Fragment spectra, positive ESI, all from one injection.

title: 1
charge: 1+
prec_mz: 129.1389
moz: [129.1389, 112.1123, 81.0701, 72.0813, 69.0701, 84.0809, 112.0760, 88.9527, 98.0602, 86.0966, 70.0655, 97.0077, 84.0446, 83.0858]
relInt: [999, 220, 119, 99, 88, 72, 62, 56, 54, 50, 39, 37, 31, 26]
annotation: ["C7H17N2+ precursor", "C7H14N+ loss of NH3", null, "C4H10N+ loss of C3H7N", "C5H9+ loss of C2H8N2", "C5H10N+ loss of C2H7N", null, null, null, "C5H12N+ loss of C2H5N", "C4H8N+ loss of C3H9N", null, null, "C6H11+ loss of CH6N2"]
Annotation: Ion C7H17N2+, likely [M+H]+ of C7H16N2; structure open. Eluted at 0.9 min.

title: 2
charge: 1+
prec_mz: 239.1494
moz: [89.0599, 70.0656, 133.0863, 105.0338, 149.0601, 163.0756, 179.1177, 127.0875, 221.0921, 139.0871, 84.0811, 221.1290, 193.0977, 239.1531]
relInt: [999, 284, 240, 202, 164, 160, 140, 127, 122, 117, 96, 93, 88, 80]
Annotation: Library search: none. No formula scored well. By mass alone: 139.0871 C7H11N2O+, 133.0863 C6H13O3+, 127.0875 C6H11N2O+, 89.0599 C4H9O2+, 84.0811 C5H10N+, 70.0656 C4H8N+. Often a marker: 133.0863 (polyethylene glycol unit), 89.0599 (polyethylene glycol unit), 70.0656 (proline immonium); isomers are possible. Eluted at 1.0 min.

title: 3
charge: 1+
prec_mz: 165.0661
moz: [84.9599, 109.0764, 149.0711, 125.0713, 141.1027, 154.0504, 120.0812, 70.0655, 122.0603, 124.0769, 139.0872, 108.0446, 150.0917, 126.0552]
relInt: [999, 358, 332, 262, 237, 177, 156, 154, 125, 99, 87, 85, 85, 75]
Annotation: Composition C8H9N2O2+; not identified further. A better scan would help confirm this. Some main peaks are unassigned, so the spectrum may be mixed. Eluted at 0.9 min.

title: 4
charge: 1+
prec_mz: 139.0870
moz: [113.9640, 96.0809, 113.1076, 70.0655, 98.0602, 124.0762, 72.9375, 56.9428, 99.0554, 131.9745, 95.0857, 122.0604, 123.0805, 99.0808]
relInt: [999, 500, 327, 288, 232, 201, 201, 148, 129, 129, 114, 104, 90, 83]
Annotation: Ion formula probably C7H11N2O+. Some main peaks are unassigned, so the spectrum may be mixed. Eluted at 0.9 min.

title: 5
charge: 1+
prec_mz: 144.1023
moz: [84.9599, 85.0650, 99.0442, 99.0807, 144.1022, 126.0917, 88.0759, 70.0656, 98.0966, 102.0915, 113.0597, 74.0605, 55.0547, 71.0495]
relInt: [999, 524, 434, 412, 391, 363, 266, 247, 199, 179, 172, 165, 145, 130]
annotation: [null, "C5H9O+ loss of C2H5NO", "C5H7O2+ loss of C2H7N", "C6H11O+ loss of CH3NO", "C7H14NO2+ precursor", "C7H12NO+ loss of H2O", "C4H10NO+ loss of C3H4O", "C4H8N+ loss of C3H6O2", "C6H12N+ loss of CH2O2", "C5H12NO+ loss of C2H2O", "C6H9O2+ loss of CH5N", "C3H8NO+ loss of C4H6O", "C4H7+ loss of C3H7NO2", "C4H7O+ loss of C3H7NO"]
Annotation: Composition C7H14NO2+; not identified further. Eluted at 0.8 min.

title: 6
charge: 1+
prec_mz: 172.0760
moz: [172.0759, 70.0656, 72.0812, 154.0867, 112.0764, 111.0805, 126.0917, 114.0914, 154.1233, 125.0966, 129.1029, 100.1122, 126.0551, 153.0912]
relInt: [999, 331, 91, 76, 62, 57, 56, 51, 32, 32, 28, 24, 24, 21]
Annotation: Ion formula probably C11H10NO+. Another ion of the same compound would help confirm this. Eluted at 0.8 min.

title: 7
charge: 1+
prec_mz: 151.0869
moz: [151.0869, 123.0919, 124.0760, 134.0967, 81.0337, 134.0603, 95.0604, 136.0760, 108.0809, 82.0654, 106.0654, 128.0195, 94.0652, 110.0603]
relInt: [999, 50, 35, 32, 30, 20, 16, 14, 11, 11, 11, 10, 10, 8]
annotation: ["C8H11N2O+ precursor", "C7H11N2+ loss of CO", "C7H10NO+ loss of HCN", null, "C5H5O+ loss of C3H6N2", "C8H8NO+ loss of NH3", "C5H7N2+ loss of C3H4O", null, "C7H10N+ loss of HNCO", "C5H8N+ loss of C3H3NO", "C7H8N+ loss of CH3NO", null, "C6H8N+ loss of C2H3NO", "C6H8NO+ loss of C2H3N"]
Annotation: Ion C8H11N2O+, likely [M+H]+ of C8H10N2O; structure open. Eluted at 0.9 min.

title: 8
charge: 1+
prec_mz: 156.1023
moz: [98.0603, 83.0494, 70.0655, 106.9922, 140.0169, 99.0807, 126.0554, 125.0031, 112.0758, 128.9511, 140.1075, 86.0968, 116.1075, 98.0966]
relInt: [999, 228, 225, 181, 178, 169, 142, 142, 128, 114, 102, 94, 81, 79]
annotation: ["C5H8NO+ loss of C3H6O", "C5H7O+ loss of C3H7NO", "C4H8N+ loss of C4H6O2", null, null, "C6H11O+ loss of C2H3NO", "C6H8NO2+ loss of C2H6", null, "C6H10NO+ loss of C2H4O", null, null, "C5H12N+ loss of C3H2O2", null, "C6H12N+ loss of C2H2O2"]
Annotation: Ion C8H14NO2+, likely [M+H]+ of C8H13NO2; structure open. Eluted at 1.0 min.

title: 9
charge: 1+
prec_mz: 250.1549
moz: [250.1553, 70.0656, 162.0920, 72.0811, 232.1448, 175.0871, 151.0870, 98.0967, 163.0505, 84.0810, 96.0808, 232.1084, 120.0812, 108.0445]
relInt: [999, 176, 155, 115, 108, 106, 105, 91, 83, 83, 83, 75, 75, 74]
annotation: ["C13H20N3O2+ precursor", "C4H8N+", "C10H12NO+ loss of C3H8N2O", "C4H10N+", "C13H18N3O+ loss of H2O", "C10H11N2O+ loss of C3H9NO", "C8H11N2O+ loss of C5H9NO", "C6H12N+", "C8H7N2O2+ loss of C5H13N", "C5H10N+", "C6H10N+", null, "C8H10N+", "C6H6NO+"]
Annotation: Ion formula probably C13H20N3O2+. Another ion of the same compound would help confirm this. Eluted at 1.0 min.

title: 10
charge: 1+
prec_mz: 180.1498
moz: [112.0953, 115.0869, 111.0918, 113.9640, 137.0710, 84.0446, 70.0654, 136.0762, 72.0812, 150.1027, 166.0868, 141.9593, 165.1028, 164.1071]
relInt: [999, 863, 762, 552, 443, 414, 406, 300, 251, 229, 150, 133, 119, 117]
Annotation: Composition C10H18N3+; not identified further. A better scan would help confirm this. Some main peaks are unassigned, so the spectrum may be mixed. Eluted at 0.9 min.

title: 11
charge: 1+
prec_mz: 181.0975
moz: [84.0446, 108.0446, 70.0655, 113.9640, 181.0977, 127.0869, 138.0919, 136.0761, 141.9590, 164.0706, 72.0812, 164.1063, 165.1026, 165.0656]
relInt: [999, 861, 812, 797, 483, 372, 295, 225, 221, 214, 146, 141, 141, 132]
annotation: ["C4H6NO+ loss of C5H7NO", "C6H6NO+ loss of C3H7NO", "C4H8N+", null, "C9H13N2O2+ precursor", "C6H11N2O+ loss of C3H2O", "C8H12NO+ loss of HNCO", "C8H10NO+ loss of CH3NO", null, "C9H10NO2+ loss of NH3", "C4H10N+", null, null, "C8H9N2O2+ loss of CH4"]
Annotation: Composition C9H13N2O2+; not identified further. A better scan would help confirm this. Eluted at 0.9 min.

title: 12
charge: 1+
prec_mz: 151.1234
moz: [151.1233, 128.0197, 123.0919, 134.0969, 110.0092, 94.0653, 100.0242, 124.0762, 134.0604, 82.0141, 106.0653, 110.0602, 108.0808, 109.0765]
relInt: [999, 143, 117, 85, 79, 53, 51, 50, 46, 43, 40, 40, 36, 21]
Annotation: Composition C9H15N2+; not identified further. Eluted at 1.0 min.

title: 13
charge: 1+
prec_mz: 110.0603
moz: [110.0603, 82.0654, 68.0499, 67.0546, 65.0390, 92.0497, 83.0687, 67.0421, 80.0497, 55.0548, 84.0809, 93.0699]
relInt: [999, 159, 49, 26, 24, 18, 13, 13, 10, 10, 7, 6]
annotation: ["C6H8NO+ precursor", "C5H8N+ loss of CO", "C4H6N+ loss of C2H2O", "C5H7+ loss of HNCO", "C5H5+ loss of CH3NO", "C6H6N+ loss of H2O", null, null, "C5H6N+ loss of CH2O", "C4H7+ loss of C2HNO", null, null]
Annotation: Composition C6H8NO+; not identified further. A better scan would help confirm this. Eluted at 0.8 min.

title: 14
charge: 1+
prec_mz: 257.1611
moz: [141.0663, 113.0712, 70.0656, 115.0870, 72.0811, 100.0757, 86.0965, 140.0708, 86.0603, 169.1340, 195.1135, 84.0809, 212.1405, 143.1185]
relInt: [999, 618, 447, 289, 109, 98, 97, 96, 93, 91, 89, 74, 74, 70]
annotation: ["C6H9N2O2+", "C5H9N2O+", "C4H8N+", "C5H11N2O+", "C4H10N+", "C5H10NO+", "C5H12N+", "C7H10NO2+", "C4H8NO+", "C9H17N2O+ loss of C2H4N2O2", "C10H15N2O2+ loss of CH6N2O", "C5H10N+", "C10H18N3O2+ loss of CH3NO", "C7H15N2O+"]
Annotation: Ion C11H21N4O3+, likely [M+H]+ of C11H20N4O3; structure open. Class: Carboxylic acids and derivatives. Eluted at 0.9 min.

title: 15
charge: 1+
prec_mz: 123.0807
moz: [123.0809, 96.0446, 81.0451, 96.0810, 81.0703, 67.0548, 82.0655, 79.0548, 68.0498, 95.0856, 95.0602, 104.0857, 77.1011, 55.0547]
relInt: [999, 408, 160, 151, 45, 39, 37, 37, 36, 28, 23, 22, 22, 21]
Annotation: Composition C8H11O+; not identified further. A better scan would help confirm this. Eluted at 1.0 min.

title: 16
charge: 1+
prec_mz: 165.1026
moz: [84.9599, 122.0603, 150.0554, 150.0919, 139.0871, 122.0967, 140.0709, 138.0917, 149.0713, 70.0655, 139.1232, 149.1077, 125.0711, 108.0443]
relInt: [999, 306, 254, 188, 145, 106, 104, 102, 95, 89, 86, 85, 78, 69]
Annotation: Ion formula probably C9H13N2O+. Some main peaks are unassigned, so the spectrum may be mixed. Eluted at 0.8 min.

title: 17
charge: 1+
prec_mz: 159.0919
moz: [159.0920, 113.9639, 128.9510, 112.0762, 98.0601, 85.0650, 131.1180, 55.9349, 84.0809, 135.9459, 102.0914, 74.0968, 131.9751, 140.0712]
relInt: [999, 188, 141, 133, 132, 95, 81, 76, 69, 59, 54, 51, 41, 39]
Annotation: Ion formula probably C10H11N2+. A better scan would help confirm this. Eluted at 0.9 min.

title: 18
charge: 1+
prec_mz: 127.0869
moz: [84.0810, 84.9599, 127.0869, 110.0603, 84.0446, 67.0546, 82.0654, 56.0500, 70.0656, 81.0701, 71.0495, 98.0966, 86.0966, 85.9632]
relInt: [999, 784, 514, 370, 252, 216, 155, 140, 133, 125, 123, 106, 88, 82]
annotation: ["C5H10N+ loss of HNCO", null, "C6H11N2O+ precursor", "C6H8NO+ loss of NH3", "C4H6NO+ loss of C2H5N", "C5H7+ loss of CH4N2O", "C5H8N+ loss of CH3NO", "C3H6N+ loss of C3H5NO", "C4H8N+ loss of C2H3NO", null, "C4H7O+ loss of C2H4N2", null, null, null]
Annotation: Ion C6H11N2O+, likely [M+H]+ of C6H10N2O; structure open. Eluted at 1.0 min.

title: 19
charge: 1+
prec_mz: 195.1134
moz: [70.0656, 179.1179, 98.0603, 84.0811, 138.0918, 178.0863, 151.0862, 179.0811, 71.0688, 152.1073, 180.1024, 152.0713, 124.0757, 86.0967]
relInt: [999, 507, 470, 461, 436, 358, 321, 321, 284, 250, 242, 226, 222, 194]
annotation: ["C4H8N+", null, "C5H8NO+ loss of C5H7NO", "C5H10N+", "C8H12NO+ loss of C2H3NO", "C10H12NO2+ loss of NH3", "C8H11N2O+ loss of C2H4O", "C9H11N2O2+ loss of CH4", null, "C9H14NO+ loss of HNCO", null, "C8H10NO2+ loss of C2H5N", "C7H10NO+ loss of C3H5NO", "C5H12N+"]
Annotation: Ion formula probably C10H15N2O2+. Eluted at 0.9 min.
Ranked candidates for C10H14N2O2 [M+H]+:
  O=C1C2CCCN2C(=O)C2CCCN12 0.27
  none of these 0.73

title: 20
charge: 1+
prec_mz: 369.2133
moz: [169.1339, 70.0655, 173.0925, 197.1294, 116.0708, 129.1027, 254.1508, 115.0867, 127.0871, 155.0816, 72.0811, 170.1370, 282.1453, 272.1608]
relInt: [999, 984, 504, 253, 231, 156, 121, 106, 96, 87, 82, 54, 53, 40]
annotation: ["C9H17N2O+", "C4H8N+", "C7H13N2O3+", "C10H17N2O2+", "C5H10NO2+", "C6H13N2O+", "C12H20N3O3+", "C5H11N2O+", "C6H11N2O+", "C7H11N2O2+", "C4H10N+", null, "C13H20N3O4+ loss of C4H9NO", null]
Annotation: Likely Pro-Val-Gly-Pro, CC(C)C(NC(=O)C1CCCN1)C(=O)NCC(=O)N1CCCC1C(=O)O or a close isomer (C17H28N4O5, [M+H]+). Class: Polypeptides. Eluted at 0.8 min.
Ranked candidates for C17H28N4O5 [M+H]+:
  Pro-Val-Gly-Pro, CC(C)C(NC(=O)C1CCCN1)C(=O)NCC(=O)N1CCCC1C(=O)O 0.73
  none of these 0.27

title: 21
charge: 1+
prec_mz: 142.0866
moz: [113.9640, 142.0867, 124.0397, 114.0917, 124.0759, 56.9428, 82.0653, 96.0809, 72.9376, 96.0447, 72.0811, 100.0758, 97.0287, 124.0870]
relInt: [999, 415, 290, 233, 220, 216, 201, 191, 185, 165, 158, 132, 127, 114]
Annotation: Ion C7H12NO2+, likely [M+H]+ of C7H11NO2; structure open. Eluted at 0.8 min.

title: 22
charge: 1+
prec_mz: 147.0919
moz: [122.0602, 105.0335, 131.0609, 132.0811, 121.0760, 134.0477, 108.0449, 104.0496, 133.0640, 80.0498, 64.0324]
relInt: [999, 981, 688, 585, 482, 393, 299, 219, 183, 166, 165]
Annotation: Ion formula probably C9H11N2+. Some main peaks are unassigned, so the spectrum may be mixed. Eluted at 0.9 min.

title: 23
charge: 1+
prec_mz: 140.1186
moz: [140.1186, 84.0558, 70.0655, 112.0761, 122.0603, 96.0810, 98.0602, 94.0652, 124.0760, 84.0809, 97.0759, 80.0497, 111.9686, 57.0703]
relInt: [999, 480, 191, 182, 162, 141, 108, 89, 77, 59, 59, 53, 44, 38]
annotation: ["C7H14N3+ precursor", "C3H6N3+ loss of C4H8", "C4H8N+ loss of C3H6N2", null, null, "C6H10N+ loss of CH4N2", null, "C6H8N+ loss of CH6N2", null, "C5H10N+ loss of C2H4N2", "C5H9N2+ loss of C2H5N", "C5H6N+ loss of C2H8N2", null, "C4H9+ loss of C3H5N3"]
Annotation: Ion C7H14N3+, likely [M+H]+ of C7H13N3; structure open. Eluted at 0.8 min.

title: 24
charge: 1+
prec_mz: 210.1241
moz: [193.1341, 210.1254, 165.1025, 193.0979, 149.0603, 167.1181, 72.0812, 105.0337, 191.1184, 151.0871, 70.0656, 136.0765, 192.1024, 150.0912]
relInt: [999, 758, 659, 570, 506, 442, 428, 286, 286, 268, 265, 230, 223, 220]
annotation: [null, "C10H16N3O2+ precursor", "C9H13N2O+ loss of CH3NO", "C10H13N2O2+ loss of NH3", "C9H9O2+ loss of CH7N3", "C9H15N2O+ loss of HNCO", "C4H10N+", "C7H5O+", null, "C8H11N2O+ loss of C2H5NO", "C4H8N+", "C8H10NO+ loss of C2H6N2O", null, "C9H12NO+ loss of CH4N2O"]
Annotation: Composition C10H16N3O2+; not identified further. Eluted at 1.0 min.

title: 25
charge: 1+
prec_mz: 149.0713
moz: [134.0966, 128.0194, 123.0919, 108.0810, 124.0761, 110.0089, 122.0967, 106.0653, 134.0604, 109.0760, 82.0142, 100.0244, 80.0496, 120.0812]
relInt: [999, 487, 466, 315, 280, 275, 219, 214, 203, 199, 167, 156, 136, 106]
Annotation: Composition C8H9N2O+; not identified further. Possibly formed in the source. Some main peaks are unassigned, so the spectrum may be mixed. Eluted at 0.9 min.

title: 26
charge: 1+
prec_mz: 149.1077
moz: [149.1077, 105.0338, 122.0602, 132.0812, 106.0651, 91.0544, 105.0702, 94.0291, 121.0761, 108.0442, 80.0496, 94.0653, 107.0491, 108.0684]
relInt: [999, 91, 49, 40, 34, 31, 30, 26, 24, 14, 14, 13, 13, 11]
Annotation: Ion formula probably C9H13N2+. Eluted at 1.0 min.

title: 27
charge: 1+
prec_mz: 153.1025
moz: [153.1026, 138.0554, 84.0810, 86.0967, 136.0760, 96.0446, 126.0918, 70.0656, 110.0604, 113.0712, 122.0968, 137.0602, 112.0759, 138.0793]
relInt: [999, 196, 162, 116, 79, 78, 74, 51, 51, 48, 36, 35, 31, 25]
annotation: ["C8H13N2O+ precursor", null, "C5H10N+ loss of C3H3NO", "C5H12N+ loss of C3HNO", "C8H10NO+ loss of NH3", "C5H6NO+ loss of C3H7N", "C7H12NO+ loss of HCN", "C4H8N+ loss of C4H5NO", "C6H8NO+ loss of C2H5N", "C5H9N2O+ loss of C3H4", null, null, "C6H10NO+ loss of C2H3N", null]
Annotation: Ion C8H13N2O+, likely [M+H]+ of C8H12N2O; structure open. Eluted at 0.8 min.

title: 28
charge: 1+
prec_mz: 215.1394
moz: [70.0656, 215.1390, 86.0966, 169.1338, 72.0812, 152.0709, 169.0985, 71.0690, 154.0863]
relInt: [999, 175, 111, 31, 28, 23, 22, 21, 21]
annotation: ["C4H8N+", "C10H19N2O3+ precursor", "C5H12N+", null, null, null, null, null, null]
Annotation: Likely H-Pro-Val-OH, CC(C)C(NC(=O)C1CCCN1)C(=O)O or a close isomer (C10H18N2O3, [M+H]+). Class: Carboxylic acids and derivatives. Eluted at 0.8 min.
Ranked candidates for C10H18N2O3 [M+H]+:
  H-Pro-Val-OH, CC(C)C(NC(=O)C1CCCN1)C(=O)O 0.77
  none of these 0.23

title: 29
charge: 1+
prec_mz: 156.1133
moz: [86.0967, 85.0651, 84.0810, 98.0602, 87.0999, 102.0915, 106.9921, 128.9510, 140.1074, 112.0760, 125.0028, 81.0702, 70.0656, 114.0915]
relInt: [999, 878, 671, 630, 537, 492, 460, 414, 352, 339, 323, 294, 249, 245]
annotation: ["C5H12N+ loss of C2H2N2O", "C5H9O+ loss of C2H5N3", "C5H10N+ loss of C2H4N2O", "C5H8NO+ loss of C2H6N2", null, "C5H12NO+ loss of C2H2N2", null, null, null, "C6H10NO+ loss of CH4N2", null, "C6H9+ loss of CH5N3O", "C4H8N+ loss of C3H6N2O", "C6H12NO+ loss of CH2N2"]
Annotation: Ion C7H14N3O+, likely [M+H]+ of C7H13N3O; structure open. A better scan would help confirm this. Eluted at 0.9 min.

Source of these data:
Organism: Homo sapiens
Acquired on: Q Exactive
This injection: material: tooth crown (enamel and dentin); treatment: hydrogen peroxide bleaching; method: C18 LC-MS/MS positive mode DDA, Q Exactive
Project: phase 3 300 human teeth samples
MassIVE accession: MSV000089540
